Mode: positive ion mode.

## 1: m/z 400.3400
111.1141:24 225.1253:24 281.1593:27 281.2477:694[C18H33O2+ (loss of C5H13NO2)] 282.2522:177 283.9587:23 296.2937:27 337.1411:28 367.2138:28 400.3424:999[C23H46NO4+ precursor]
Which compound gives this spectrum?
Best ion formula, uncertain: C23H46NO4+. A better scan would help confirm this. Observed at 344 s.

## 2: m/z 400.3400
281.2475:667[C18H33O2+ (loss of C5H13NO2)] 282.2487:149 296.3001:58 355.1409:26 357.1490:25 375.1427:27 400.3420:999[C23H46NO4+ precursor]
What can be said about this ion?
Best ion formula, uncertain: C23H46NO4+. A better scan would help confirm this. Observed at 344 s.

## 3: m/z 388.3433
98.1054:38 209.1167:25 216.1913:39 269.2480:765[C17H33O2+ (loss of C5H13NO2)] 270.2481:105 300.1402:26 345.3241:29 386.3236:26 388.3396:999[C22H46NO4+ precursor]
Which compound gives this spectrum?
C22H46NO4+; most likely C22H46NO4 as [M]+. No structure assigned. Observed at 346 s.
Chance of each structure for C22H46NO4 [M]+: 14% CCCCCCCCCCCCCCC(=O)OCC[N+](C)(CCO)CCO (in silico) | 3% CCCCCCCCCCCCCC(=O)OCCC[N+](C)(C)CC(O)CO (in silico) | 3% CCCCCCCCCCCCCC(=O)OCCC[N+](C)(CCO)CCO (in silico) | 80% something else

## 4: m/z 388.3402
101.0625:44 268.1607:33 269.2477:851[C17H33O2+ (loss of C5H13NO2)] 270.2499:176 270.8565:28 295.1290:46 349.1345:30 386.3307:45 388.3416:999[C22H46NO4+ precursor]
Which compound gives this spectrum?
Composition C22H46NO4+; not identified further. A better scan would help confirm this. Observed at 347 s.

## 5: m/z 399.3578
281.2496:109 296.2953:999[C19H38NO+ (loss of C4H9NO2)] 296.3396:31 297.2989:168 399.3556:312[C23H47N2O3+ precursor]
Annotation?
Likely pendecamaine, CCCCCCCCCCCCCCCC(=O)NCCC[N+](C)(C)CC(=O)[O-] or a close isomer (C23H46N2O3, [M+H]+). A better scan would help confirm this. Observed at 350 s.
Chance of each structure for C23H46N2O3 [M+H]+: 76% pendecamaine, CCCCCCCCCCCCCCCC(=O)NCCC[N+](C)(C)CC(=O)[O-] | 24% something else

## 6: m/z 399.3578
281.2462:34 296.2956:999[C19H38NO+ (loss of C4H9NO2)] 297.2976:155 399.3580:275[C23H47N2O3+ precursor]
What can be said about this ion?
Likely pendecamaine, CCCCCCCCCCCCCCCC(=O)NCCC[N+](C)(C)CC(=O)[O-] or a close isomer (C23H46N2O3, [M+H]+). Class: Carboxylic acids and derivatives. Observed at 351 s.
Chance of each structure for C23H46N2O3 [M+H]+: 80% pendecamaine, CCCCCCCCCCCCCCCC(=O)NCCC[N+](C)(C)CC(=O)[O-] | 20% something else

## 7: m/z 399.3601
296.2935:999[C19H38NO+ (loss of C4H9NO2)] 297.2965:147 399.3590:284[C23H47N2O3+ precursor]
Annotation?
Likely pendecamaine, CCCCCCCCCCCCCCCC(=O)NCCC[N+](C)(C)CC(=O)[O-] or a close isomer (C23H46N2O3, [M+H]+). Class: Carboxylic acids and derivatives. Observed at 351 s.
Chance of each structure for C23H46N2O3 [M+H]+: 80% pendecamaine, CCCCCCCCCCCCCCCC(=O)NCCC[N+](C)(C)CC(=O)[O-] | 20% something else

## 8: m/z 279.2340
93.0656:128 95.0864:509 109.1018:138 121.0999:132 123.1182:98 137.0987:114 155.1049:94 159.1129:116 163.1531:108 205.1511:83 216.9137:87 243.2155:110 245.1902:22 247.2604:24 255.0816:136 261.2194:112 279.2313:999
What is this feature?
Composition C18H31O2+; not identified further. A better scan would help confirm this. Observed at 356 s.

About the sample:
Organism or sample type: Homo sapiens
MS platform: maXis
Preparation in this study: Skin swabs extracted and analysed by untargeted LC-MS/MS on a maXis QTOF instrument.
Sample metadata: clinical group: healthy; material: skin swab
Project: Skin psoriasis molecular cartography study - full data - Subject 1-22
Keywords: Skin, Psoriasis
